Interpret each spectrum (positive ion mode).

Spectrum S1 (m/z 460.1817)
major [> 50 %]: [97.0289 [C5H5O2+],105.0187 [C3H5O4+],109.0288 [C6H5O2+],145.0496 [C6H9O4+]]
moderate [10–50 %]: [61.0291 [C2H5O2+],126.0555 [C6H8NO2+],135.0808 [C9H11O+],231.0499 [C9H11O7+]]
minor [≤ 10 %]: [79.0549 [C6H7+],189.0385 [C7H9O6+]]
What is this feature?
Best ion formula, uncertain: C20H30NO11+. Estimated probability 0.59.

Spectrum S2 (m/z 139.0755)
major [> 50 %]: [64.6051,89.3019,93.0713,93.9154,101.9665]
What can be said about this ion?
Best ion formula, uncertain: C8H11O2+. Possibly formed in the source. Some main peaks are unassigned, so the spectrum may be mixed.

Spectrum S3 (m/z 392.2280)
major [> 50 %]: [79.0549 [C6H7+],85.0290 [C4H5O2+]]
moderate [10–50 %]: [57.0705 [C4H9+],107.0862 [C8H11+],133.1012 [C10H13+],153.1266 [C10H17O+]]
Which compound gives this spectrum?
Best ion formula, uncertain: C18H34NO8+. Estimated probability 0.59.

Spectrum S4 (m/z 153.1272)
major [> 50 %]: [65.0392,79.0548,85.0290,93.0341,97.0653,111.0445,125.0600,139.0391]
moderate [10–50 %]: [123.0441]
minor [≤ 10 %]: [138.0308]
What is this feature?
Best ion formula, uncertain: C10H17O+. Some main peaks are unassigned, so the spectrum may be mixed.

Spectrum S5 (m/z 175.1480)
major [> 50 %]: [69.0705 [C5H9+ (C8H10 lost)],81.0705 [C6H9+ (C7H10 lost)],147.1169 [C11H15+ (C2H4 lost)]]
moderate [10–50 %]: [67.0550 [C5H7+ (C8H12 lost)],117.0699 [C9H9+ (C4H10 lost)],121.1012 [C9H13+ (C4H6 lost)],131.0857 [C10H11+ (C3H8 lost)],142.0778,173.1330]
minor [≤ 10 %]: [103.0547 [C8H7+ (C5H12 lost)]]
What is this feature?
Best ion formula, uncertain: C13H19+. Possibly formed in the source. Estimated probability 0.78.

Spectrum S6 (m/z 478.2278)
major [> 50 %]: [85.0290 [C4H5O2+]]
moderate [10–50 %]: [109.0286 [C6H5O2+],133.1013 [C10H13+]]
minor [≤ 10 %]: [57.0341 [C3H5O+],73.0288 [C3H5O2+],91.0545 [C7H7+],99.0443 [C5H7O2+],163.0391 [C9H7O3+],309.1227,317.0659]
What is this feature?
Best ion formula, uncertain: C21H36NO11+. Estimated probability 0.76.
Candidates for C21H32O11 [M+NH4]+, with the chance of each: 0.06 OCC1OC(OCC2OC(O)(CCCc3ccccc3)C(O)C(O)C2O)C(O)C(O)C1O; 0.05 CCCc1ccc(OC2OC(CO)C(OC3OC(CO)C(O)C(O)C3O)C(O)C2O)cc1; 0.03 CCC(c1ccccc1)C1(O)OC(COC2OC(CO)C(O)C(O)C2O)C(O)C(O)C1O; 0.03 OCC1OC(OC2C(OCCCc3ccccc3)OC(CO)C(O)C2O)C(O)C(O)C1O (in silico); 0.83 something else

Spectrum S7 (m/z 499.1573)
major [> 50 %]: [81.0341 [C5H5O+],93.0703 [C7H9+],159.1173 [C12H15+],233.1528 [C15H21O2+]]
What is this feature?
Best ion formula, uncertain: C21H32KO11+. Another ion of the same compound would help confirm this. Estimated probability 0.73.

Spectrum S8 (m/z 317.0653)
major [> 50 %]: [145.0283 [C9H5O2+ (C7H8O5 lost)]]
moderate [10–50 %]: [111.0443 [C6H7O2+],185.0437 [C8H9O5+ (C8H4O2 lost)],228.0416 [C13H8O4+•],301.0335 [C15H9O7+ (CH4 lost)]]
minor [≤ 10 %]: [134.0360,163.0385 [C9H7O3+ (C7H6O4 lost)],257.0442 [C14H9O5+ (C2H4O2 lost)]]
Identity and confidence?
Best ion formula, uncertain: C16H13O7+. Estimated probability 0.65.

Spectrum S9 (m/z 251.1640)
major [> 50 %]: [67.0549 [C5H7+ (C10H16O3 lost)],93.0704 [C7H9+ (C8H14O3 lost)],105.0703 [C8H9+ (C7H14O3 lost)],119.0859 [C9H11+ (C6H12O3 lost)],145.1012 [C11H13+ (C4H10O3 lost)],175.1122 [C12H15O+ (C3H8O2 lost)]]
moderate [10–50 %]: [57.0705 [C4H9+ (C11H14O3 lost)],69.0706 [C5H9+ (C10H14O3 lost)],85.0653 [C5H9O+ (C10H14O2 lost)],101.0591 [C5H9O2+ (C10H14O lost)],117.0702 [C9H9+ (C6H14O3 lost)],129.0703 [C10H9+ (C5H14O3 lost)],142.0779,155.0844,161.1315 [C12H17+ (C3H6O3 lost)],171.1162 [C13H15+ (C2H8O3 lost)],187.1119 [C13H15O+ (C2H8O2 lost)],193.1228 [C12H17O2+ (C3H6O lost)],205.1584 [C14H21O+ (CH2O2 lost)]]
Identity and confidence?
C15H23O3+; most likely C15H22O3 as [M+H]+. No structure assigned. Estimated probability 0.74.
Candidates for C15H22O3 [M+H]+, with the chance of each: 0.06 Carabrone, C=C1C(=O)OC2CC3(C)C(CCC(C)O)C3CC12; 0.04 C=C1C(=O)OC2CC(C)(CCCC(C)=O)CCC12; 0.03 C=C1CCC2C(=C)C(O)OC2C=C(C)CCC1O; 0.87 something else

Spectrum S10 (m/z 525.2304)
major [> 50 %]: [277.1771 [C15H26NaO3+]]
moderate [10–50 %]: [185.0421 [C6H10NaO5+],243.0473 [C8H12NaO7+]]
What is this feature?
Best ion formula, uncertain: C24H38NaO11+. Estimated probability 0.77.

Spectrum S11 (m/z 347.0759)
major [> 50 %]: [301.0706 [C16H13O6+ (CH2O2 lost)]]
moderate [10–50 %]: [258.0524 [C14H10O5+•]]
minor [≤ 10 %]: [269.0447 [C15H9O5+ (C2H6O3 lost)],286.0471]
Which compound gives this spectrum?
Best ion formula, uncertain: C17H15O8+. Estimated probability 0.89.

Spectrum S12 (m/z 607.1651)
major [> 50 %]: [329.0656 [C17H13O7+]]
moderate [10–50 %]: [81.0340 [C5H5O+],109.0285 [C6H5O2+],163.0387 [C9H7O3+],273.0753 [C15H13O5+],299.0547 [C16H11O6+]]
Annotation?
Best ion formula, uncertain: C28H31O15+. Estimated probability 0.67.

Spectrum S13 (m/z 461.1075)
major [> 50 %]: [242.0574 [C14H10O4+•],270.0522 [C15H10O5+•]]
minor [≤ 10 %]: [153.0182 [C7H5O4+],163.0390 [C9H7O3+]]
Which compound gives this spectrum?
Best ion formula, uncertain: C22H21O11+. Estimated probability 0.64.

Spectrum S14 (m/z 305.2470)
major [> 50 %]: [93.0704 [C7H9+],107.0859 [C8H11+ (C12H22O2 lost)]]
moderate [10–50 %]: [67.0549 [C5H7+],71.0497 [C4H7O+],105.0704 [C8H9+],113.0962 [C7H13O+ (C13H20O lost)],137.0954 [C9H13O+ (C11H20O lost)],177.0550,201.1634 [C15H21+ (C5H12O2 lost)],269.2253,287.2368 [C20H31O+ (H2O lost)]]
Which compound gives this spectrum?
[M+H]+ of C20H32O2, probably mestanolone, CC12CCC(=O)CC1CCC1C2CCC2(C)C1CCC2(C)O. Class: Prenol lipids. Estimated probability 0.77.
Candidates for C20H32O2 [M+H]+, with the chance of each: 0.77 mestanolone, CC12CCC(=O)CC1CCC1C2CCC2(C)C1CCC2(C)O; 0.03 CC1=CCC(C)(CCC(=O)C(C)C)C(=O)CCC(C)=CCC1; 0.20 something else

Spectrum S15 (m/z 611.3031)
major [> 50 %]: [549.3045 [C28H46NaO9+ (CH2O3 lost)],575.2847]
moderate [10–50 %]: [245.0636 [C8H14NaO7+],507.2928 [C26H44NaO8+ (C3H4O4 lost)]]
minor [≤ 10 %]: [409.9415]
Annotation?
Best ion formula, uncertain: C29H48NaO12+. Estimated probability 0.84.
